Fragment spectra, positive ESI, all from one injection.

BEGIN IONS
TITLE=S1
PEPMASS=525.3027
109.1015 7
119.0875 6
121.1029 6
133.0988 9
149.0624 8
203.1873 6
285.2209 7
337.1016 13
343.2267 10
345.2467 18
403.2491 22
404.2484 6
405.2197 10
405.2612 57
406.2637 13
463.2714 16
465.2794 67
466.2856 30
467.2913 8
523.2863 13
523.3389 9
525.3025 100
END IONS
Precursor loses C2H4O2 to 465.2794. Low-mass fragments fit 121.1029 C9H13+. RT 654 s.

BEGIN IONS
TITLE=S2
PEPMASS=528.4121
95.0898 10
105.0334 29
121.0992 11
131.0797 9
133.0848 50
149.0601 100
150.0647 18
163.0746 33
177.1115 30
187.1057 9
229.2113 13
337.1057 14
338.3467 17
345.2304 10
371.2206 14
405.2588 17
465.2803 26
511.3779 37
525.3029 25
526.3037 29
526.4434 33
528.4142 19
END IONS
Best ion formula, uncertain: C26H58NO9+. RT 663 s.

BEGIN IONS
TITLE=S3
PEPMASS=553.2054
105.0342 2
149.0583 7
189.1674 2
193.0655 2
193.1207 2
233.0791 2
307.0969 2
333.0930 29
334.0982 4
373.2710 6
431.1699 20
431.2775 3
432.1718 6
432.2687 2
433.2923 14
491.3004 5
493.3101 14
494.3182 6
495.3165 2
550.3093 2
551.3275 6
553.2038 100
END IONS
Best ion formula, uncertain: C28H34NaO10+. A better scan would help confirm this. RT 664 s.

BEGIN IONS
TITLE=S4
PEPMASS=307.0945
97.1074 6
105.0343 50 C7H5O+
106.0394 6
109.0301 11 C6H5O2+ loss of C11H11NaO2
114.9633 5
133.0852 8
151.0982 6
153.0900 7
163.0769 22 C10H11O2+ loss of C7H5NaO2
164.0782 9
165.0920 100 C10H13O2+ loss of C7H3NaO2
177.1283 9
179.1048 14
181.1198 6
191.1095 4
193.1240 18
205.1526 4
244.1803 4
263.2010 10
288.1925 10
291.2018 4
305.1505 8
END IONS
[M+Na]+ of C17H16O4; best candidate, uncertain: CC(COC(=O)c1ccccc1)OC(=O)c1ccccc1. A better scan would help confirm this. Estimated probability 0.68. RT 665 s.
Chance of each structure for C17H16O4 [M+Na]+: CC(COC(=O)c1ccccc1)OC(=O)c1ccccc1, p=0.68; something else, p=0.32

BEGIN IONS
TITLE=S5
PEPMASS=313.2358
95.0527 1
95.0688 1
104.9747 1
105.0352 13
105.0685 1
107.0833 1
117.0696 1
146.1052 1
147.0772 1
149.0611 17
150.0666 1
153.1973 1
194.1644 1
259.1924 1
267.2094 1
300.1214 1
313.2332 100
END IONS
Candidate ion formulas, none certain: C18H33O4+ 0.43. RT 667 s.

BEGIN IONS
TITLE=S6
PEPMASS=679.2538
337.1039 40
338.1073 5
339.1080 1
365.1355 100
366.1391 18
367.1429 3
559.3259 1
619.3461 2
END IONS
Candidate ion formulas, none certain: C40H39O10+ 0.14. RT 682 s.

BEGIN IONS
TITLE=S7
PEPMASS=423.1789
105.0341 1 C7H5O+
122.0221 1
164.0797 1
171.0170 1
197.1318 1
243.0976 1 C13H16NaO3+ loss of C10H12O3
259.0932 1
277.1796 1
301.0882 1
301.1405 17
302.1416 3
305.2384 1
365.1356 1
423.1769 100 C23H28NaO6+ (precursor)
END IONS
Likely formula C23H28O6 ([M+Na]+, ion C23H28NaO6+). Estimated probability 0.90. RT 683 s.
Chance of each structure for C23H28O6 [M+Na]+: 2-[2-(2-benzoyloxypropoxy)propoxy]propyl benzoate, CC(COC(=O)c1ccccc1)OCC(C)OCC(C)OC(=O)c1ccccc1, p=0.28; [1-benzoyloxy-1-hydroxy-2-(1-hydroxypropyl)hexyl] benzoate, CCCCC(C(O)CC)C(O)(OC(=O)c1ccccc1)OC(=O)c1ccccc1, p=0.05; (1-benzoyloxy-4-ethyl-3,5-dihydroxyheptyl) benzoate, CCC(O)C(CC)C(O)CC(OC(=O)c1ccccc1)OC(=O)c1ccccc1, p=0.05; 3-[3-(3-benzoyloxypropoxy)propoxy]propyl benzoate, O=C(OCCCOCCCOCCCOC(=O)c1ccccc1)c1ccccc1, p=0.05; (1-benzoyloxy-3,5-dihydroxy-2,4-dimethylheptyl) benzoate, CCC(O)C(C)C(O)C(C)C(OC(=O)c1ccccc1)OC(=O)c1ccccc1, p=0.04; something else, p=0.53

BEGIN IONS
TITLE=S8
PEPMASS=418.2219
105.0330 54 C7H5O+
106.0359 4
123.1179 3
152.0873 3
158.0863 3
163.0743 100 C10H11O2+
163.1067 4
164.0758 7
165.0832 6
243.1067 4
291.1672 5
292.0023 3
293.1519 4 C20H21O2+ loss of C3H11NO4
295.0321 3
322.2151 3
323.3008 3
336.2269 11
337.2413 4
381.2836 9
382.2932 4
397.4406 3
416.3097 7
END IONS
Best ion formula, uncertain: C23H32NO6+. Estimated probability 0.63. RT 687 s.

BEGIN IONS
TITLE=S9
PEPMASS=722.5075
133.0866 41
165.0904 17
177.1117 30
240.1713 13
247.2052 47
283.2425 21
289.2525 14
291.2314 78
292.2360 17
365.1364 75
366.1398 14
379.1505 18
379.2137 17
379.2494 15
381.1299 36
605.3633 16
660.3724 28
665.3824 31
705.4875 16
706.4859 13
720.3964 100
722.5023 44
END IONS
Likely formula C37H68O12 ([M+NH4]+, ion C37H72NO12+). RT 688 s.

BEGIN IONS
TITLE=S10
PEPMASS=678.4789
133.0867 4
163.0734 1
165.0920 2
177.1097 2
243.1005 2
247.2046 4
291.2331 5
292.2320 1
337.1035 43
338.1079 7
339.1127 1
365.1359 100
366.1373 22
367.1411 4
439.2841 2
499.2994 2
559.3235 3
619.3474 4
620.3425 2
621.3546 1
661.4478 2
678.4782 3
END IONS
Best ion formula, uncertain: C35H68NO11+. A better scan would help confirm this. RT 691 s.

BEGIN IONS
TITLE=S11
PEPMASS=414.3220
95.0503 13 C6H7O+
95.0661 7
103.0521 8
121.0649 100 C8H9O+
122.0700 9
135.0799 15 C9H11O+
147.0822 17 C10H11O+
150.0634 6
161.1303 9
165.0925 44 C10H13O2+
165.1181 7
183.0982 7
209.1211 13
227.1275 8 C12H19O4+ loss of C11H25NO
247.2053 36
271.1544 87 C14H23O5+ loss of C9H21N
272.1591 18
291.2310 18
336.2187 8
370.3350 7 C22H44NO3+ loss of CO2
381.2838 19
412.3155 7
END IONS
Best ion formula, uncertain: C23H44NO5+. Estimated probability 0.84. RT 696 s.

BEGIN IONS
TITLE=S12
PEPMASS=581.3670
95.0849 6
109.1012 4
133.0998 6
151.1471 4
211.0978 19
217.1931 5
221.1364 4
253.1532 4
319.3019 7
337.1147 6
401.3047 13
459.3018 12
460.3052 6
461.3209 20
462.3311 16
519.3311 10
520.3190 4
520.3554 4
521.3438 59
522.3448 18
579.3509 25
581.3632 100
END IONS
Precursor loses C2H4O2 to 521.3438, C6H12O6 to 401.3047. RT 702 s.

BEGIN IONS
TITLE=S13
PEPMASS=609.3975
97.1015 3 C7H13+
109.1003 6
149.1317 3
163.0742 8
163.1458 3
289.2108 3 C17H30NaO2+
337.1054 3
427.3162 8 C26H44NaO3+ loss of C6H14O6
429.3331 9 C26H46NaO3+ loss of C6H12O6
487.3391 14
488.3363 8
489.3571 32
490.3590 12
547.3594 27
548.3623 9
549.3769 44 C30H54NaO7+ loss of C2H4O2
550.3754 18
551.3860 6 C30H56NaO7+ loss of C2H2O2
606.3697 6
606.4046 4
607.3850 38
609.3936 100 C32H58NaO9+ (precursor)
END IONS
Best ion formula, uncertain: C32H58NaO9+. Estimated probability 0.53. RT 705 s.

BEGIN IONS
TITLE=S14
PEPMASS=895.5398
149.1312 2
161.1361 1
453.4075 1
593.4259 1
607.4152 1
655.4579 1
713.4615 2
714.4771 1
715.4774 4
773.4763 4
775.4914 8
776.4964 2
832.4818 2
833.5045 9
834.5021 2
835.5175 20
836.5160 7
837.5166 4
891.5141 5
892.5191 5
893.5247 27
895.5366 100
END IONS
Precursor loses C2H4O2 to 835.5175, C6H12O6 to 715.4774. RT 705 s.

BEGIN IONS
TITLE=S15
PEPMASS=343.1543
105.0333 92 C7H5O+
106.0440 7
107.0877 7
135.1161 7 C10H15+
136.0801 7
137.0953 9 C9H13O+
163.0740 100 C10H11O2+ loss of C10H12O3
164.0810 11
165.1083 8
165.1650 7
177.1647 11
179.0664 7
179.1483 9
181.1077 7
183.1755 9
193.1592 7
203.1425 8 C14H19O+ loss of C6H4O4
208.1069 7
209.0944 8 C15H13O+ loss of C5H10O4
271.2369 7
282.2821 8
341.2583 8
END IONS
Tentatively Di(propylene glycol) dibenzoate, CC(COCC(C)OC(=O)c1ccccc1)OC(=O)c1ccccc1 or a related isomer (C20H22O5, [M+H]+). Estimated probability 0.58. RT 706 s.
Chance of each structure for C20H22O5 [M+H]+: Di(propylene glycol) dibenzoate, CC(COCC(C)OC(=O)c1ccccc1)OC(=O)c1ccccc1, p=0.41; 2-(2-benzoyloxypropoxy)propyl benzoate, CC(COC(=O)c1ccccc1)OCC(C)OC(=O)c1ccccc1, p=0.23; 3-(3-benzoyloxypropoxy)propyl benzoate, O=C(OCCCOCCCOC(=O)c1ccccc1)c1ccccc1, p=0.10; 3-(2-benzoyloxypropoxy)propyl benzoate, CC(COCCCOC(=O)c1ccccc1)OC(=O)c1ccccc1, p=0.03; something else, p=0.23

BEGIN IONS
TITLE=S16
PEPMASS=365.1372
105.0316 4
121.0666 2 C8H9O+
128.0665 3
153.0725 6
159.1045 3
165.0911 3 C10H13O2+
175.0142 2
176.0634 3
191.0379 3
195.0983 4 C9H16NaO3+ loss of C11H6O2
221.0779 2 C10H14NaO4+ loss of C10H8O
241.2266 3
243.0984 17 C13H16NaO3+ loss of C7H6O2
249.1111 4
251.0474 13
325.1953 3
329.1252 3
349.2945 4
363.2044 4
363.2446 6
363.2917 7
365.1331 100 C20H22NaO5+ (precursor)
END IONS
Tentatively Di(propylene glycol) dibenzoate, CC(COCC(C)OC(=O)c1ccccc1)OC(=O)c1ccccc1 or a related isomer (C20H22O5, [M+Na]+). This ion alone may not settle the call. Estimated probability 0.54. RT 707 s.

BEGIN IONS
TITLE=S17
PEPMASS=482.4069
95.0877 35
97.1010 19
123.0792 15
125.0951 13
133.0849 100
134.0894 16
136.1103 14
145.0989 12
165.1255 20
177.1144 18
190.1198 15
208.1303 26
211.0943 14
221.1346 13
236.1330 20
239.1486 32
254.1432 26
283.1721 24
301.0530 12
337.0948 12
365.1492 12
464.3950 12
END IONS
Precursor loses H2O to 464.3950. Low-mass fragments fit 97.1010 C7H13+. RT 717 s.

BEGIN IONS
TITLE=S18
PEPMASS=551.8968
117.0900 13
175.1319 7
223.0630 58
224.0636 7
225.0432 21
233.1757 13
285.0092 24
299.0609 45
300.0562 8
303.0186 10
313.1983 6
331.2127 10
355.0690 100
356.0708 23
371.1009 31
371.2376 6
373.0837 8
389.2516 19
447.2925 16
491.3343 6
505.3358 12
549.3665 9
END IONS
Likely siloxane background ion. Estimated probability 0.95. RT 721 s.

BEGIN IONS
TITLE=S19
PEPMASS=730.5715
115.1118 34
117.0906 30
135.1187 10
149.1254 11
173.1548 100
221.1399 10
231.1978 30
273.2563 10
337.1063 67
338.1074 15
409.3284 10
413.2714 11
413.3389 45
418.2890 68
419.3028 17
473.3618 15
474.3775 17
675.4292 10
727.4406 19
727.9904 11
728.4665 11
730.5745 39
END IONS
Candidate ion formulas, none certain: C41H81NO7P+ 0.24. Low-mass fragments fit 135.1187 C10H15+. RT 722 s.

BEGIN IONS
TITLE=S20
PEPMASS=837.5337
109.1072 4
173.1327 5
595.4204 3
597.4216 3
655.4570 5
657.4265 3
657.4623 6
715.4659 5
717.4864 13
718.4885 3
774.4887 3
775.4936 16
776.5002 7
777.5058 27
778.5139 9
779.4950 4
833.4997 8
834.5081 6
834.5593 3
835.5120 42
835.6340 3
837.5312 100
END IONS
Precursor loses C2H4O2 to 777.5058. RT 725 s.

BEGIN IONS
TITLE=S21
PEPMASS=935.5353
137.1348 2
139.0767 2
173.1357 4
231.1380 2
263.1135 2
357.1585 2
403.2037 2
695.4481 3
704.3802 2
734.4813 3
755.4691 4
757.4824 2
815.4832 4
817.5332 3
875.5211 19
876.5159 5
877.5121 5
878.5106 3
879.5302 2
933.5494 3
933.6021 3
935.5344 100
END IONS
Precursor loses C2H4O2 to 875.5211, C6H12O6 to 755.4691. RT 728 s.

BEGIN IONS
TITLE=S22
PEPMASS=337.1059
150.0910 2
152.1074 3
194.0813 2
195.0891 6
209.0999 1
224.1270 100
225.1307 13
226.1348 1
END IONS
Candidate ion formulas, none certain: C12H21N2O7S+ 0.15. RT 744 s.

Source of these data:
Organism listed for the study: Colostethus panamansis
Acquired on: maXis
Setting: ventral skin
Medium: R2A broth
Extract: ethyl acetate
Project: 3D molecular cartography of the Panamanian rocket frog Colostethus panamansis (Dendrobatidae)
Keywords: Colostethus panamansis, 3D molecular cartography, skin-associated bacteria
